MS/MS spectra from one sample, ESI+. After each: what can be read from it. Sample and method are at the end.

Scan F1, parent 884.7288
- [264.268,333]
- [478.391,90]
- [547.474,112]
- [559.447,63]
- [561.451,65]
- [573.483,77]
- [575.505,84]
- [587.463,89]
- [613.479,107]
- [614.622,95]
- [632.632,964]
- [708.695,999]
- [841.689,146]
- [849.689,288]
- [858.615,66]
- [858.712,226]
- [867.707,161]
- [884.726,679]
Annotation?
Best ion formula, uncertain: C55H98NO7+. A better scan would help confirm this. Estimated probability 0.64. Observed at 8.9 min.
Peak formulas, by exact mass: 264.268 = C18H34N+; 478.391 = C29H52NO4+; 561.451 = C35H61O5+; 573.483 = C37H65O4+; 575.505 = C37H67O4+; 587.463 = C37H63O5+; 613.479 = C39H65O5+; 614.622 = C42H80NO+; 632.632 = C42H82NO2+; 708.695 = C49H90NO+; 841.689 = C53H93O7+ (C2H5N lost); 849.689 = C55H93O6+ (H2O + NH3 lost); 858.712 = C53H96NO7+ (C2H2 lost); 867.707 = C55H95O7+ (NH3 lost); 884.726 = C55H98NO7+ precursor

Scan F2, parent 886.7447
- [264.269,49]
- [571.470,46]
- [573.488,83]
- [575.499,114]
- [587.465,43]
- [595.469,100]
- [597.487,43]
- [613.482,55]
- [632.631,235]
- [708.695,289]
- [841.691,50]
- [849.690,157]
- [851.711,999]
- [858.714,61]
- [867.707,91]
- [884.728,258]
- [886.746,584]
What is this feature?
Best ion formula, uncertain: C55H100NO7+. A better scan would help confirm this. Estimated probability 0.90. Observed at 8.9 min.
Peak formulas, by exact mass: 264.269 = C18H34N+; 571.470 = C37H63O4+; 573.488 = C37H65O4+; 575.499 = C37H67O4+; 587.465 = C37H63O5+; 597.487 = C39H65O4+; 613.482 = C39H65O5+; 632.631 = C42H82NO2+; 708.695 = C49H90NO+; 841.691 = C53H93O7+ (C2H7N lost); 851.711 = C55H95O6+ (H2O + NH3 lost); 858.714 = C53H96NO7+ (C2H4 lost); 886.746 = C55H100NO7+ precursor

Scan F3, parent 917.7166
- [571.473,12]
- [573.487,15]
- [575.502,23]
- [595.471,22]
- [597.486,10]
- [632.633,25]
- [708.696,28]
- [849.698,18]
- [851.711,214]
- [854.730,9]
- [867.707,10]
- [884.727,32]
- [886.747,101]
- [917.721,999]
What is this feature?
Best ion formula, uncertain: C57H98NaO7+. Observed at 8.9 min.

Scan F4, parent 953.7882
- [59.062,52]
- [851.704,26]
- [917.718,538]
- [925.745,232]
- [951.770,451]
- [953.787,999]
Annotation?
Best ion formula, uncertain: C59H105N2O7+. Another ion of the same compound would help confirm this. Observed at 8.9 min.

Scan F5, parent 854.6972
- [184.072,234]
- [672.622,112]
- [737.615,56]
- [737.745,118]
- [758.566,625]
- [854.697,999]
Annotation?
Best ion formula, uncertain: C50H97NO7P+. A better scan would help confirm this. Observed at 9.0 min.

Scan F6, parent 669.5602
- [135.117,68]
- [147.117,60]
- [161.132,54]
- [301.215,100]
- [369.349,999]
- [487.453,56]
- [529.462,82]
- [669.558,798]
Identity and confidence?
[M+H]+ of C47H72O2; a weak lead is CC(C=CC1=C(C)CCCC1(C)C)=CC=CC(C)=CC(=O)OC1CCC2(C)C(=CCC3C2CCC2(C)C(C(C)CCCC(C)C)CCC32)C1 or something close to it. Estimated probability 0.50. Observed at 9.0 min.
Structure candidates for C47H72O2 [M+H]+, most likely first: CC(C=CC1=C(C)CCCC1(C)C)=CC=CC(C)=CC(=O)OC1CCC2(C)C(=CCC3C2CCC2(C)C(C(C)CCCC(C)C)CCC32)C1: 26%; CC(C=CC1=C(C)CCCC1(C)C)=CC=CC(C)=CC(=O)OC1CCC2(C)C(=CCC3C4CC(C(C)CCCC(C)C)CC4(C)CCC32)C1: 11%; other: 63%
Peak formulas, by exact mass: 135.117 = C10H15+; 147.117 = C11H15+; 161.132 = C12H17+; 301.215 = C20H29O2+; 369.349 = C27H45+; 487.453 = C33H59O2+; 669.558 = C47H73O2+ precursor

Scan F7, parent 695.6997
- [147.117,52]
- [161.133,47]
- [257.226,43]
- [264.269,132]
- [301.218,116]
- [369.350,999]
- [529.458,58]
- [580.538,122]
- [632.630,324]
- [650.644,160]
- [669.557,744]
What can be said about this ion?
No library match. Formula: undetermined. Mass differences fit C2H7N to 650.644. Low-mass fragments fit 147.117 C11H15+. Observed at 9.0 min.

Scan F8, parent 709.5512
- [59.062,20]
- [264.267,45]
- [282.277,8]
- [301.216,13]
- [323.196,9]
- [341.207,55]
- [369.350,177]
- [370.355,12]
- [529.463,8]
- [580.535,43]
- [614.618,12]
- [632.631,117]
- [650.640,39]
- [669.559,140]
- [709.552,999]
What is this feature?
Probably CE 20:5;O, C47H74O3, as [M+Na]+. Another ion of the same compound would help confirm this. Estimated probability 0.87. Observed at 9.0 min.
Peak formulas, by exact mass: 301.216 = C20H29O2+; 323.196 = C20H28NaO2+; 341.207 = C20H30NaO3+; 529.463 = C35H61O3+; 709.552 = C47H74NaO3+ precursor

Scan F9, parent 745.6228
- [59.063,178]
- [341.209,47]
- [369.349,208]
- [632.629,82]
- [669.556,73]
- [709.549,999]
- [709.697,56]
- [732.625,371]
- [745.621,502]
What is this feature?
Best ion formula, uncertain: C42H86N2O6P+. A better scan would help confirm this. Some main peaks are unassigned, so the spectrum may be mixed. Observed at 9.0 min.

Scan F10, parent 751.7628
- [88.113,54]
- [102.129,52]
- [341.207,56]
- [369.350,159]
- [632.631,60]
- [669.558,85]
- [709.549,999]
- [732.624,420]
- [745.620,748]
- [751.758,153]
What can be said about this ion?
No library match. Formula: undetermined. Low-mass fragments fit 102.129 C6H16N+, 88.113 C5H14N+. Observed at 9.0 min.

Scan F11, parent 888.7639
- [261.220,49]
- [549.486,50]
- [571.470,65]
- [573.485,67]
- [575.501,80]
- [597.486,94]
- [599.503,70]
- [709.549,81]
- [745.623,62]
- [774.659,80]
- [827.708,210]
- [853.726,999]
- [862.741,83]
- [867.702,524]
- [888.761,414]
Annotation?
C55H102NO7+; most likely C55H98O7 as [M+NH4]+. No structure assigned. A better scan would help confirm this. Estimated probability 0.91. Observed at 9.0 min.
Peak formulas, by exact mass: 261.220 = C18H29O+; 549.486 = C35H65O4+; 571.470 = C37H63O4+; 573.485 = C37H65O4+; 575.501 = C37H67O4+; 599.503 = C39H67O4+; 774.659 = C48H88NO6+; 827.708 = C53H95O6+ (C2H7NO lost); 853.726 = C55H97O6+ (H2O + NH3 lost); 862.741 = C53H100NO7+ (C2H2 lost); 888.761 = C55H102NO7+ precursor

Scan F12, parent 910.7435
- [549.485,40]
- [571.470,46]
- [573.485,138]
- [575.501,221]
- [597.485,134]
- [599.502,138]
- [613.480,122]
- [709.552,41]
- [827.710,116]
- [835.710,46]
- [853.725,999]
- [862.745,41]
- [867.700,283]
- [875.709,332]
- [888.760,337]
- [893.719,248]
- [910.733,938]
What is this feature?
C57H100NO7+; most likely C57H96O7 as [M+NH4]+. No structure assigned. A better scan would help confirm this. Estimated probability 0.88. Observed at 9.0 min.
Peak formulas, by exact mass: 549.485 = C35H65O4+; 571.470 = C37H63O4+; 573.485 = C37H65O4+; 575.501 = C37H67O4+; 597.485 = C39H65O4+; 599.502 = C39H67O4+; 613.480 = C39H65O5+; 827.710 = C53H95O6+ (C4H5NO lost); 835.710 = C55H95O5+ (C2H5NO2 lost); 853.725 = C55H97O6+ (C2H3NO lost); 867.700 = C55H95O7+ (C2H5N lost); 875.709 = C57H95O6+ (H2O + NH3 lost); 893.719 = C57H97O7+ (NH3 lost)

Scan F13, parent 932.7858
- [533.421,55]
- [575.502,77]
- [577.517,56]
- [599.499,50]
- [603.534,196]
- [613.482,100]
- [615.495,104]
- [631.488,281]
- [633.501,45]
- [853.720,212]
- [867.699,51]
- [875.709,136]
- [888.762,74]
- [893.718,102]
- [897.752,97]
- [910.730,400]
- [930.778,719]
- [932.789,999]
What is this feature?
Composition C57H106NO8+; not identified further. A better scan would help confirm this. Observed at 9.0 min.

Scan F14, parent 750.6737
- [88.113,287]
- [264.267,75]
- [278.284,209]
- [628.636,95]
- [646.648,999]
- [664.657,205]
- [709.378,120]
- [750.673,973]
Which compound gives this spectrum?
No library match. Formula candidates: C50H88NO3+ (79% of fragment height). Under C50H88NO3+: main product ions: 646.648 C43H84NO2+, 628.636 C43H82NO+, 278.284 C19H36N+, 264.267 C18H34N+. Observed at 9.1 min.

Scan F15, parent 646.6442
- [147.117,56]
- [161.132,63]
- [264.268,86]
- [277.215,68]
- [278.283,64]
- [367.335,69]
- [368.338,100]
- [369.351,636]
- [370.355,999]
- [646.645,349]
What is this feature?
Best ion formula, uncertain: C43H84NO2+. Some main peaks are unassigned, so the spectrum may be mixed. Observed at 9.1 min.

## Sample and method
Sample origin: Homo sapiens
Run details: material: plasma
Dataset: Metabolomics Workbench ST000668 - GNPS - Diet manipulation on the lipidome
